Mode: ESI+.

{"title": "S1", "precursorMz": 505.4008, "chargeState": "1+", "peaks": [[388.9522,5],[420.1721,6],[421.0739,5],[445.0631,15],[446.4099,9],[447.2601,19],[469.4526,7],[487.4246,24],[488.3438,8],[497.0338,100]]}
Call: Best ion formula, uncertain: C30H53N2O4+. A better scan would help confirm this. Much of the strong signal is not assigned to this ion. Observed at 29.3 min.

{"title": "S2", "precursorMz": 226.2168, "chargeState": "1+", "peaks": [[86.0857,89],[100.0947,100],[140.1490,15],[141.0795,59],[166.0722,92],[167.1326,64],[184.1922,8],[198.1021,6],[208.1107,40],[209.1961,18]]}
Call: Best ion formula, uncertain: C14H28NO+. A better scan would help confirm this. Much of the strong signal is not assigned to this ion. Observed at 29.8 min.

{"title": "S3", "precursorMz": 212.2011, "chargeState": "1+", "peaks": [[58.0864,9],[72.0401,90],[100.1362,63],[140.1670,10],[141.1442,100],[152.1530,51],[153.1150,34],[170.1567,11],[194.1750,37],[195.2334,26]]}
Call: Best ion formula, uncertain: C13H26NO+. Much of the strong signal is not assigned to this ion. Observed at 29.2 min.

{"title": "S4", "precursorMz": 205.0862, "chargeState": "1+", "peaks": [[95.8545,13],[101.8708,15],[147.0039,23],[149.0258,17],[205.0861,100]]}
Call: Best ion formula, uncertain: C12H13O3+. A better scan would help confirm this. Observed at 29.9 min.

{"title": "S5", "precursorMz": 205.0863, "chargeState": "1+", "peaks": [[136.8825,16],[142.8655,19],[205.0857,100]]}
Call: Best ion formula, uncertain: C12H13O3+. A better scan would help confirm this. Observed at 29.3 min.

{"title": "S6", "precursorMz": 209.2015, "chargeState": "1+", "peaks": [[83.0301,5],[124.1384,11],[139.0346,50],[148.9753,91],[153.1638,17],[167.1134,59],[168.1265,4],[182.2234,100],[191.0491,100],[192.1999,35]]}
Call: The ion is C13H25N2+. A better scan would help confirm this. Much of the strong signal is not assigned to this ion. Observed at 29.2 min.

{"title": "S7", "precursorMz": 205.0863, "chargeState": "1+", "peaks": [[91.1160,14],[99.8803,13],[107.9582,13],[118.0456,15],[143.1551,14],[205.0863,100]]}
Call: Best ion formula, uncertain: C12H13O3+. A better scan would help confirm this. Observed at 30.3 min.

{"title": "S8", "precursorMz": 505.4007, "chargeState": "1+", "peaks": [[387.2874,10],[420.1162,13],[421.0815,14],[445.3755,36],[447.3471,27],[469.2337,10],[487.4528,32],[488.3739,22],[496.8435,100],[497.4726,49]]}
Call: Best ion formula, uncertain: C30H53N2O4+. A better scan would help confirm this. Observed at 29.9 min.

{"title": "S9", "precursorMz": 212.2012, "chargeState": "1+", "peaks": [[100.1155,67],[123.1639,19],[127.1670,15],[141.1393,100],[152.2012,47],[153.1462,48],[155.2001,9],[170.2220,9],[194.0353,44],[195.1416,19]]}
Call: Best ion formula, uncertain: C13H26NO+. Much of the strong signal is not assigned to this ion. Observed at 30.2 min.

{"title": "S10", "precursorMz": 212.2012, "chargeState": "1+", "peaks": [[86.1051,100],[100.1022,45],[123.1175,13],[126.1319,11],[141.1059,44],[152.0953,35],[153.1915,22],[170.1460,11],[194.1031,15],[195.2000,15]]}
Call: Best ion formula, uncertain: C13H26NO+. Much of the strong signal is not assigned to this ion. Observed at 30.7 min.

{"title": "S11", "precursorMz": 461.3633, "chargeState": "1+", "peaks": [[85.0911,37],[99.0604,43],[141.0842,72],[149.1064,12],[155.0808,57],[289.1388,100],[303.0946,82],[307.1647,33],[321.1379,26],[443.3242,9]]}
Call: Best ion formula, uncertain: C29H49O4+. This ion alone may not settle the call. Much of the strong signal is not assigned to this ion. Observed at 30.6 min.

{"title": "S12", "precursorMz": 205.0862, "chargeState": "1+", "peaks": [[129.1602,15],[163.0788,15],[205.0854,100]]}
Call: Best ion formula, uncertain: C12H13O3+. A better scan would help confirm this. Observed at 30.1 min.

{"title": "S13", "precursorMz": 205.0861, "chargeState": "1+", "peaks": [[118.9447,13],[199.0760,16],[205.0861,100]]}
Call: Best ion formula, uncertain: C12H13O3+. A better scan would help confirm this. Observed at 30.5 min.

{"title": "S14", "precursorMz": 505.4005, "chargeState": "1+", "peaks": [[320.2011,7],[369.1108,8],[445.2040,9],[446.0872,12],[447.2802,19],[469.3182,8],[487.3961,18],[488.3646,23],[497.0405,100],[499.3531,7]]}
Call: Best ion formula, uncertain: C30H53N2O4+. A better scan would help confirm this. Observed at 30.7 min.

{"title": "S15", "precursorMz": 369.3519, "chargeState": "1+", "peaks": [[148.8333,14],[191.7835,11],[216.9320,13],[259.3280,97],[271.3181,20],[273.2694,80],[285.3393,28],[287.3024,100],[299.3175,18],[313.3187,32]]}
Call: The ion is C27H45+. A better scan would help confirm this. Much of the strong signal is not assigned to this ion. Observed at 28.9 min.

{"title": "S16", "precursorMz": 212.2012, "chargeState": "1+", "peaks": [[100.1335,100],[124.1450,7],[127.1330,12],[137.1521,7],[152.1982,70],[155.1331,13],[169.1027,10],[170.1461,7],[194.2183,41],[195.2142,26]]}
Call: Best ion formula, uncertain: C13H26NO+. Much of the strong signal is not assigned to this ion. Observed at 30.4 min.

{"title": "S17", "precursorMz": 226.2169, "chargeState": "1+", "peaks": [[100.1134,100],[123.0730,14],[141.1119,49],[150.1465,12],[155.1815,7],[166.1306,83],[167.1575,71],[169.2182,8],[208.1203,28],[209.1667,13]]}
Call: Best ion formula, uncertain: C14H28NO+. A better scan would help confirm this. Much of the strong signal is not assigned to this ion. Observed at 29.6 min.

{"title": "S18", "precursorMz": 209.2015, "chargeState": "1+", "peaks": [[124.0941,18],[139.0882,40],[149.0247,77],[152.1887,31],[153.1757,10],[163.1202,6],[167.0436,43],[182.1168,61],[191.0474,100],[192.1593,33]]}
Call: Best ion formula, uncertain: C13H25N2+. A better scan would help confirm this. Much of the strong signal is not assigned to this ion. Observed at 29.6 min.

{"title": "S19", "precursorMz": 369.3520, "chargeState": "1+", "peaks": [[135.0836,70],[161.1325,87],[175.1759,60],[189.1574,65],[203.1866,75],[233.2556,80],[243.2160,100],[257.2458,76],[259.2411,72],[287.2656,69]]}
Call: Best ion formula, uncertain: C27H45+. A better scan would help confirm this. Much of the strong signal is not assigned to this ion. Observed at 29.2 min.

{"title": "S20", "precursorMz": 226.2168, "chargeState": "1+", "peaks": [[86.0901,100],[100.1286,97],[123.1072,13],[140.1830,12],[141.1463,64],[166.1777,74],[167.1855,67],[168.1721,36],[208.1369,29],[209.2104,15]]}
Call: Best ion formula, uncertain: C14H28NO+. A better scan would help confirm this. Much of the strong signal is not assigned to this ion. Observed at 29.4 min.

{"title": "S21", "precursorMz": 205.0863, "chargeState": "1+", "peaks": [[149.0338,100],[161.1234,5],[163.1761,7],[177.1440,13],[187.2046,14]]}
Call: Best ion formula, uncertain: C12H13O3+. A better scan would help confirm this. Much of the strong signal is not assigned to this ion. Observed at 29.3 min.

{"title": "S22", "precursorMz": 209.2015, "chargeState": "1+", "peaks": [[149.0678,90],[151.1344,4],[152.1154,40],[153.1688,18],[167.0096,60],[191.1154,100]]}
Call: Reads as siloxane background ion. A better scan would help confirm this. Observed at 30.5 min.

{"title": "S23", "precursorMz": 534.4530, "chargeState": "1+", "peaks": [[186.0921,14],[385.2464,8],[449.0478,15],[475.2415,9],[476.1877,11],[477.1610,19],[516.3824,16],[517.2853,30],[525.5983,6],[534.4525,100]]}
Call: Best ion formula, uncertain: C33H60NO4+. A better scan would help confirm this. Observed at 29.7 min.

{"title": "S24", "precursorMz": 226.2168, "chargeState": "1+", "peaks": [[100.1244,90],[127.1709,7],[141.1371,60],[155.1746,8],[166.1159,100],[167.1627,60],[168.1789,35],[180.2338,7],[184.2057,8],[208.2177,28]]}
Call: Best ion formula, uncertain: C14H28NO+. A better scan would help confirm this. Much of the strong signal is not assigned to this ion. Observed at 30.7 min.

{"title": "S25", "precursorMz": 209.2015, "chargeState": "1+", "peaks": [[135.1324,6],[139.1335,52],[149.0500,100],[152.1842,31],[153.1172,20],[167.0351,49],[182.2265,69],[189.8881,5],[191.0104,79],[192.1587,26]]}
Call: Reads as siloxane background ion. A better scan would help confirm this. Observed at 30.7 min.

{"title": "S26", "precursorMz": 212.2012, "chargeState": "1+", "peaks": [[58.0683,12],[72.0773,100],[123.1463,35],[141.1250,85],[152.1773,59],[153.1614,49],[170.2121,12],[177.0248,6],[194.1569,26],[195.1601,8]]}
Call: Best ion formula, uncertain: C13H26NO+. Much of the strong signal is not assigned to this ion. Observed at 29.6 min.

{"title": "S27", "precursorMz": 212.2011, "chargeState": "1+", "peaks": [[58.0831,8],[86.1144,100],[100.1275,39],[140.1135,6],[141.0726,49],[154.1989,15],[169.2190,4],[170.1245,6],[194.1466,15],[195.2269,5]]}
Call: Best ion formula, uncertain: C13H26NO+. Much of the strong signal is not assigned to this ion. Observed at 29.8 min.

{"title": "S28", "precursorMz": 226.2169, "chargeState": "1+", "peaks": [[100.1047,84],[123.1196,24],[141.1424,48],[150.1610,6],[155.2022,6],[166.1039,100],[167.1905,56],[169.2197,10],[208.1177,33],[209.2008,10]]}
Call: Best ion formula, uncertain: C14H28NO+. A better scan would help confirm this. Much of the strong signal is not assigned to this ion. Observed at 30.4 min.

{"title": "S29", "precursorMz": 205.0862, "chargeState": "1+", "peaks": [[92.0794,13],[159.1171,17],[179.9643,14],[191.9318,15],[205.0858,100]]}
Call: The ion is C12H13O3+. A better scan would help confirm this. Observed at 29.7 min.

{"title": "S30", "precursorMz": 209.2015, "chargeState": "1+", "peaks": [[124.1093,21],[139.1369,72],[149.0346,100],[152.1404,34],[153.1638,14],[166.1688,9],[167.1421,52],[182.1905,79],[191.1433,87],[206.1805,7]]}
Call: The ion is C13H25N2+. A better scan would help confirm this. Observed at 29.8 min.

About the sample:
Instrument: LTQ Velos ETD
Study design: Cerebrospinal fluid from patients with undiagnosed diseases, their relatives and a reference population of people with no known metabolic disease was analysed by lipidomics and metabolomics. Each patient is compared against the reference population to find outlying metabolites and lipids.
Run type: pooled QC
Method: LC-MS/MS lipidomics, positive mode
Study: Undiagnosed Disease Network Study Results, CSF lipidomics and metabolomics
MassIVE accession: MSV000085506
